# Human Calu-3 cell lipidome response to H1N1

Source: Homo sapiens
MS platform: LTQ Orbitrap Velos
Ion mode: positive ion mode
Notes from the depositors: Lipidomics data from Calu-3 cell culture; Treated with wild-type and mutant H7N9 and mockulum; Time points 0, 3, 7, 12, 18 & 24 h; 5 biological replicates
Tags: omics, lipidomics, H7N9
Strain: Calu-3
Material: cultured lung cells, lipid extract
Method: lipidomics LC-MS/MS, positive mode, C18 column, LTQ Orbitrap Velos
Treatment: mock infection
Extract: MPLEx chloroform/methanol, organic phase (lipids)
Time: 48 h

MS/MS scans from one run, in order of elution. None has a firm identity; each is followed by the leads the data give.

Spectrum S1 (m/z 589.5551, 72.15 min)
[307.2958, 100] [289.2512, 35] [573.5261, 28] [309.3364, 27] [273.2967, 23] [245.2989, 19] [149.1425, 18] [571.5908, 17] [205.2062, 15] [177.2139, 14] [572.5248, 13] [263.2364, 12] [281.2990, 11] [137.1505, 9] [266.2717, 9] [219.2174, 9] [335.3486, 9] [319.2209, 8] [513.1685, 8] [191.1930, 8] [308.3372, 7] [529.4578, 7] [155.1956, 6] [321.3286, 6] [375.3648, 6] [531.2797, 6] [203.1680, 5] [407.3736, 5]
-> Tentative composition C39H73O3+. Much of the strong signal is not assigned to this ion.

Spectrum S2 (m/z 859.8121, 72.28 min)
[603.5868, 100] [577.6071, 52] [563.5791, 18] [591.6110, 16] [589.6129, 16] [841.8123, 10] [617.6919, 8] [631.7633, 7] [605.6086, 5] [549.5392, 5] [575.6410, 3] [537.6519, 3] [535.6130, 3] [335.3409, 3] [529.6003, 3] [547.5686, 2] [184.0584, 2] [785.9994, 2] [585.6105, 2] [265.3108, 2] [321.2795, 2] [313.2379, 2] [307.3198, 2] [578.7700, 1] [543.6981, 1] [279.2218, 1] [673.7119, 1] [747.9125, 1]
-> Tentative composition C56H107O5+.

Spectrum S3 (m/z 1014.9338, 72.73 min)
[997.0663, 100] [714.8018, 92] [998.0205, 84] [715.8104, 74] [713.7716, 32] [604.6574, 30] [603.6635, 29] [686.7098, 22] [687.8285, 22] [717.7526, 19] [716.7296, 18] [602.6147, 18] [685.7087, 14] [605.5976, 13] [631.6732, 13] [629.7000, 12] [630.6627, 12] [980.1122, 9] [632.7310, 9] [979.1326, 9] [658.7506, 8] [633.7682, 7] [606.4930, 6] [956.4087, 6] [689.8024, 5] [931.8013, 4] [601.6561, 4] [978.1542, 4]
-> Tentative composition C65H122NO6+. The selected precursor is its M+2 isotope peak.

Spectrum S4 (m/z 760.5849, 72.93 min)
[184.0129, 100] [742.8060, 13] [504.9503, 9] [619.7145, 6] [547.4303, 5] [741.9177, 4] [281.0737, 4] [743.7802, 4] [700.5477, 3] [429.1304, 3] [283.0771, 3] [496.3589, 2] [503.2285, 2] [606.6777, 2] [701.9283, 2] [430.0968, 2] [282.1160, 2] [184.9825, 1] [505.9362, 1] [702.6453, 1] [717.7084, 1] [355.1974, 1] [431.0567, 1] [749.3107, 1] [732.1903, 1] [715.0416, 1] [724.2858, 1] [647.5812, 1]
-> Tentative composition C42H83NO8P+.

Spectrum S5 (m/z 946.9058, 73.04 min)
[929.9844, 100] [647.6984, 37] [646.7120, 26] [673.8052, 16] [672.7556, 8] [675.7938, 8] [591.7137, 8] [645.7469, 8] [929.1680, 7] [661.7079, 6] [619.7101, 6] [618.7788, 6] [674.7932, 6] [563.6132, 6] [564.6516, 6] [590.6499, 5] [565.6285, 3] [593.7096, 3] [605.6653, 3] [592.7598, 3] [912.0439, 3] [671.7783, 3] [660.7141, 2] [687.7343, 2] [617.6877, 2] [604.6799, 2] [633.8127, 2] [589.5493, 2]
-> Tentative composition C61H118NO5+. The selected precursor is its M+2 isotope peak.

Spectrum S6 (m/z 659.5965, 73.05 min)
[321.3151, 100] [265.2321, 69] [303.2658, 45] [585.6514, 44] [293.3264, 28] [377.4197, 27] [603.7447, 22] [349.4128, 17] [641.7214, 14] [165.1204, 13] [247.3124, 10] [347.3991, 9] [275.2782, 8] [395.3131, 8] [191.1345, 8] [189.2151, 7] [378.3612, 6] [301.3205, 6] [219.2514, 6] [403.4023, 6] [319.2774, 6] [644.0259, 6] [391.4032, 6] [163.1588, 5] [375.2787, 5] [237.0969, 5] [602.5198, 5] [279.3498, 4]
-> Tentative composition C43H79O4+.

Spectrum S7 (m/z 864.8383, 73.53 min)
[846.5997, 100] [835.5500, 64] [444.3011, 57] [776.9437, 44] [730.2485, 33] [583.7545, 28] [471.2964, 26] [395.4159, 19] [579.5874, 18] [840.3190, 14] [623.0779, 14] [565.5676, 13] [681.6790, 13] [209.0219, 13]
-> Tentative composition C55H110NO5+.

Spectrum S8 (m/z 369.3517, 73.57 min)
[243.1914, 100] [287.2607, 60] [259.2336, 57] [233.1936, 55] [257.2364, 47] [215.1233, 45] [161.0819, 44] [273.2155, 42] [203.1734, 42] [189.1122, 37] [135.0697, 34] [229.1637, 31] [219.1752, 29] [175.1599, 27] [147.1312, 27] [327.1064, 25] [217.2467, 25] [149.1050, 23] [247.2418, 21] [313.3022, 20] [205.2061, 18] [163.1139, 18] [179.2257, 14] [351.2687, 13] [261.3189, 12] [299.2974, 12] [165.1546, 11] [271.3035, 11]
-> Ion formula C27H45+; adduct and structure open. A better scan would help confirm this. Much of the strong signal is not assigned to this ion.
